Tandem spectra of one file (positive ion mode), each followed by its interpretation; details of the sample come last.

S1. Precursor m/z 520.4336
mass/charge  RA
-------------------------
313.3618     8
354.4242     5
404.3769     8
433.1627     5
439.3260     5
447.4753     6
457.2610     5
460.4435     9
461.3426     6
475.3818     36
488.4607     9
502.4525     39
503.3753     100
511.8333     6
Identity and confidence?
Ion formula probably C32H58NO4+. This scan alone may not settle the call. Much of the strong signal is not assigned to this ion. RT 43.5 min.

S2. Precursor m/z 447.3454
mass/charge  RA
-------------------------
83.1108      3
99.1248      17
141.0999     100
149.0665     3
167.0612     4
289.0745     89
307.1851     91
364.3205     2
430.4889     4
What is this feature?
Ion formula probably C28H47O4+. This scan alone may not settle the call. Much of the strong signal is not assigned to this ion. RT 43.6 min.

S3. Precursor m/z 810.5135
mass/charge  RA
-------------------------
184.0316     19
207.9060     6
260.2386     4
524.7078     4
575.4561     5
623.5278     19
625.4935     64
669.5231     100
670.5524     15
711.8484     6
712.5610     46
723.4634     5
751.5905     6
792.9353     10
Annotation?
A weak lead: PS 38:6, C44H74NO10P, [M+H]+. What was isolated is the M+2 isotope of that ion. RT 44.5 min.

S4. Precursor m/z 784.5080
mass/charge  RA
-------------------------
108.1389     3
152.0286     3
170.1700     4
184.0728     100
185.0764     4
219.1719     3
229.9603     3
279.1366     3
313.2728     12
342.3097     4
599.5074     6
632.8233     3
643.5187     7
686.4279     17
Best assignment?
A weak lead: PS 36:4, C42H74NO10P, [M+H]+. This scan alone may not settle the call. RT 44.8 min.
Peaks: 184.0728 C5H15NO4P+; 313.2728 C19H37O3+; 643.5187 C41H72O3P+ loss of CH3NO7; 686.4279 C40H63O7P+•

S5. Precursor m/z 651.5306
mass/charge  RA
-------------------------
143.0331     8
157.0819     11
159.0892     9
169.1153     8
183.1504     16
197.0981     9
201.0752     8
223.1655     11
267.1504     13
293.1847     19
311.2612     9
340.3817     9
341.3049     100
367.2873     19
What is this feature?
Ion C43H71O4+, likely [M+H-H2O]+ of C43H72O5; structure open. This scan alone may not settle the call. RT 44.9 min.
Peaks: 143.0331 C6H7O4+; 341.3049 C21H41O3+

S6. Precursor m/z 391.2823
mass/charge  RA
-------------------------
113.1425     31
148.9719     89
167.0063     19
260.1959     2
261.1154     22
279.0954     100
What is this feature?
Ion formula probably C24H39O4+. This scan alone may not settle the call. Much of the strong signal is not assigned to this ion. RT 45.2 min.

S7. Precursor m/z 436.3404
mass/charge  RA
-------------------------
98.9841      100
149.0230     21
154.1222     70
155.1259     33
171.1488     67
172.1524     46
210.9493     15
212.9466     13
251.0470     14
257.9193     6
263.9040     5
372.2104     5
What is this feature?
Ion formula probably C26H46NO4+. This scan alone may not settle the call. Much of the strong signal is not assigned to this ion. RT 45.2 min.

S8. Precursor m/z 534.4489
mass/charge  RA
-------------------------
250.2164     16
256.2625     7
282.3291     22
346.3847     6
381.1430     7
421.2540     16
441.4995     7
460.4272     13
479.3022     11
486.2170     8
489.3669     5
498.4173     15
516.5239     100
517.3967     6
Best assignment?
Ion formula probably C33H60NO4+. This scan alone may not settle the call. RT 45.2 min.

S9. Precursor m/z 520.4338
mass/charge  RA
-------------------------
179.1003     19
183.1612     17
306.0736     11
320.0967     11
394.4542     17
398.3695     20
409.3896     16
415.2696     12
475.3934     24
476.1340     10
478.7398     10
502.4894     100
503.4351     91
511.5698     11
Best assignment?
Ion formula probably C32H58NO4+. RT 45.5 min.

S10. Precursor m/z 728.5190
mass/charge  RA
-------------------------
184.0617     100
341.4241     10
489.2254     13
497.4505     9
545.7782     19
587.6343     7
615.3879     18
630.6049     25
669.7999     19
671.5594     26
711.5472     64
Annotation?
Ion formula probably C40H75NO8P+. This scan alone may not settle the call. RT 45.9 min.

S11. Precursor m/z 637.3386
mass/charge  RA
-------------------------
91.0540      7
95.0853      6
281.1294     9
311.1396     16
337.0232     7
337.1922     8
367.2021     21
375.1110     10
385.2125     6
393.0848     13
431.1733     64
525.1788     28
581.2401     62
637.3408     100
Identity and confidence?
Small ions: 95.0853 C7H11+, 91.0540 C7H7+. No formula scored well. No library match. RT 46.1 min.

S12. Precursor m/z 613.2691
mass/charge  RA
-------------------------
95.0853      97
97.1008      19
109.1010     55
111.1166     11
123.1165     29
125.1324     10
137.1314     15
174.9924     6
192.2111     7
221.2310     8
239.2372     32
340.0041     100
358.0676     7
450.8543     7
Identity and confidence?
Small ions: 125.1324 C9H17+, 123.1165 C9H15+, 111.1166 C8H15+, 109.1010 C8H13+, 97.1008 C7H13+, 95.0853 C7H11+. No formula scored well. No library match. RT 46.6 min.

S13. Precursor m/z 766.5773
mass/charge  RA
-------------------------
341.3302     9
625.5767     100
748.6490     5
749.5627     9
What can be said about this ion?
A weak lead: HexCer 36:1;O3, C42H81NO9, [M+Na]+. Another ion of the same compound would help confirm this. RT 46.8 min.
Peaks: 625.5767 C39H77O5+ loss of C3H4NNaO4

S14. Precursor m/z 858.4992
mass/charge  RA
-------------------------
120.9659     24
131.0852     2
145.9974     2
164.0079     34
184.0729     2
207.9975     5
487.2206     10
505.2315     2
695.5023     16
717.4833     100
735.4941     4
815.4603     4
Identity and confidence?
Likely the lipid PE 44:12 (C49H74NO8P, [M+Na]+). RT 47.6 min.
Peaks: 164.0079 C2H8NNaO4P+; 207.9975 C3H8NNaO6P+; 487.2206 C25H37NaO6P+; 717.4833 C47H66NaO4+ loss of C2H8NO4P; 815.4603 C47H69NaO8P+ loss of C2H5N

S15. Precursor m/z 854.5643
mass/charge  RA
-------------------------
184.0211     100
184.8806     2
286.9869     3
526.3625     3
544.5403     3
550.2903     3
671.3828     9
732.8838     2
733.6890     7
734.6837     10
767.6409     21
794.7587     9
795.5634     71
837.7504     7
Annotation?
Ion formula probably C50H81NO8P+. This scan alone may not settle the call. RT 47.9 min.

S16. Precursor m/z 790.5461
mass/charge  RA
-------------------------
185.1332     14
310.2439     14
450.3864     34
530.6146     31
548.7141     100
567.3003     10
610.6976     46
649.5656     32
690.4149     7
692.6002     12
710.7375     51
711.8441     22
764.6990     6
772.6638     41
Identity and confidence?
Ion formula probably C42H80NO10S+. This scan alone may not settle the call. Much of the strong signal is not assigned to this ion. RT 48.0 min.

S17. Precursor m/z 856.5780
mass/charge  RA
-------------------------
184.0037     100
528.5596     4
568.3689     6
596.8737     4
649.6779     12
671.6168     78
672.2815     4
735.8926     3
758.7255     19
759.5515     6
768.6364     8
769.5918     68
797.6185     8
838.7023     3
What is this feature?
The ion is C50H83NO8P+. This scan alone may not settle the call. RT 48.1 min.

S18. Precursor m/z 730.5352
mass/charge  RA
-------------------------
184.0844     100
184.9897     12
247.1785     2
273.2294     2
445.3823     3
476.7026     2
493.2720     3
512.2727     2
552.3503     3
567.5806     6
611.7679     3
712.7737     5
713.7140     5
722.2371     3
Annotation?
Ion formula probably C40H77NO8P+. This scan alone may not settle the call. RT 48.3 min.

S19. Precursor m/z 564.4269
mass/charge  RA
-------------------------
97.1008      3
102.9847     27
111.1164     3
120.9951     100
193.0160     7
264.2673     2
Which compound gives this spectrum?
Ion C30H62NO6S+, likely [M+NH4]+ of C30H58O6S; structure open. RT 48.7 min.
Chance of each structure for C30H58O6S [M+NH4]+: Propanoic acid, 3,3'-sulfonylbis-, didodecyl ester, CCCCCCCCCCCCOC(=O)CCS(=O)(=O)CCC(=O)OCCCCCCCCCCCC: 46%; none of these: 54%
Peaks: 102.9847 C3H3O2S+; 120.9951 C3H5O3S+; 193.0160 C6H9O5S+

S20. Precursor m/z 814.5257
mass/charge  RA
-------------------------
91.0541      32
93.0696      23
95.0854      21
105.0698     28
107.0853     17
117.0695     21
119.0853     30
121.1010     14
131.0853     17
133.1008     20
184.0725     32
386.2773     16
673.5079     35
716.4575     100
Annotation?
Ion formula probably C47H75NO8P+. Likely class: Glycerophospholipids. What was isolated is the M+2 isotope of that ion. RT 48.9 min.

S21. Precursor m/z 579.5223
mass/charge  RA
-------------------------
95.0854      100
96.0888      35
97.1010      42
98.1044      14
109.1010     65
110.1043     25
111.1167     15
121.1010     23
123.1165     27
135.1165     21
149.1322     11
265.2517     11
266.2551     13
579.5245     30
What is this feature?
Small ions: 149.1322 C11H17+, 135.1165 C10H15+, 123.1165 C9H15+, 121.1010 C9H13+, 111.1167 C8H15+, 109.1010 C8H13+, 97.1010 C7H13+, 95.0854 C7H11+. No formula scored well. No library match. RT 48.9 min.

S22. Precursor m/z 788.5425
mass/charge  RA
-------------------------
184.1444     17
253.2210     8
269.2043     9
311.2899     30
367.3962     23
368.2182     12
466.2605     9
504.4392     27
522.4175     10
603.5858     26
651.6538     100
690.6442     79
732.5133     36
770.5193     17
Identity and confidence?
Ion formula probably C42H79NO10P+. This scan alone may not settle the call. Much of the strong signal is not assigned to this ion. RT 49.0 min.

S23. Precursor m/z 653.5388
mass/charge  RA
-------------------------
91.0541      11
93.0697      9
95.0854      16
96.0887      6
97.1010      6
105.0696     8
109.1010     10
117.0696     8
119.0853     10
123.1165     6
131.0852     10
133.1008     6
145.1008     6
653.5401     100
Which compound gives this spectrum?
Small ions: 145.1008 C11H13+, 133.1008 C10H13+, 131.0852 C10H11+, 123.1165 C9H15+, 119.0853 C9H11+, 117.0696 C9H9+, 109.1010 C8H13+, 105.0696 C8H9+, 97.1010 C7H13+, 95.0854 C7H11+, 93.0697 C7H9+, 91.0541 C7H7+. Commonly read as 91.0541 (benzyl or tropylium), though other structures fit. No formula scored well. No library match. RT 49.0 min.

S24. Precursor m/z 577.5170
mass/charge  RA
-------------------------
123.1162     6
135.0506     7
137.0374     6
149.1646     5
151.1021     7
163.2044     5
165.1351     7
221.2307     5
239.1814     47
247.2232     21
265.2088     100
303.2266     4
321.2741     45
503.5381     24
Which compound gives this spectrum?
The ion is C37H69O4+. This scan alone may not settle the call. RT 49.1 min.

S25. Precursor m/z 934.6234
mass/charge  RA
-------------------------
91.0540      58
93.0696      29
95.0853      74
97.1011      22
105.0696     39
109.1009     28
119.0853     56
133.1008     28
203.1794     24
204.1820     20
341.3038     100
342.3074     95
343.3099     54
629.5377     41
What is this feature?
Small ions: 133.1008 C10H13+, 119.0853 C9H11+, 109.1009 C8H13+, 105.0696 C8H9+, 97.1011 C7H13+, 95.0853 C7H11+, 93.0696 C7H9+, 91.0540 C7H7+. Commonly read as 91.0540 (benzyl or tropylium), though other structures fit. No formula scored well. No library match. RT 49.4 min.

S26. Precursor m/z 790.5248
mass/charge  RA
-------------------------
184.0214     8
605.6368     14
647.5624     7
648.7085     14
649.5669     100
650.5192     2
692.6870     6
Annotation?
Ion formula probably C45H75NO8P+. What was isolated is the M+2 isotope of that ion. RT 49.5 min.

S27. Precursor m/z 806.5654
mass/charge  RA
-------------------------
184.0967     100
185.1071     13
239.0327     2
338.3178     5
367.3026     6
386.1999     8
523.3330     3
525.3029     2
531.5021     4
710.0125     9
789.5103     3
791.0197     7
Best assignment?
A weak lead: PC 38:6, C46H80NO8P, [M+H]+. This scan alone may not settle the call. RT 49.7 min.
Peaks: 184.0967 C9H14NO3+

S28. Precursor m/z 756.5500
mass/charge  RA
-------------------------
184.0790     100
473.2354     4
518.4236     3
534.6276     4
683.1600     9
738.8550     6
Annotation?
Ion formula probably C42H79NO8P+. This scan alone may not settle the call. Much of the strong signal is not assigned to this ion. RT 49.8 min.

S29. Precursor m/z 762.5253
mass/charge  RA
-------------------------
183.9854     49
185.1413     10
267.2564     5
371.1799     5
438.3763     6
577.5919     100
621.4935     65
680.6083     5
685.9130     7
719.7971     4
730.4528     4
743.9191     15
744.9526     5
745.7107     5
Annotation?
Likely the lipid PS 34:1 (C40H76NO10P, [M+H]+). RT 49.9 min.

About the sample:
Organism or sample type: Mus musculus
Acquired on: LTQ Orbitrap Velos
Preparation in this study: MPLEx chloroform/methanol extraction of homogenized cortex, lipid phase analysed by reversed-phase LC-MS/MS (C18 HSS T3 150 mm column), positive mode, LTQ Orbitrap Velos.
Run details: treatment: West Nile virus E218A mutant; material: brain cortex; strain: C57BL/6J; method: LC-MS/MS lipidomics, positive mode, C18 150 mm; time: 4 days; extract: MPLEx chloroform/methanol, lipid phase
Dataset: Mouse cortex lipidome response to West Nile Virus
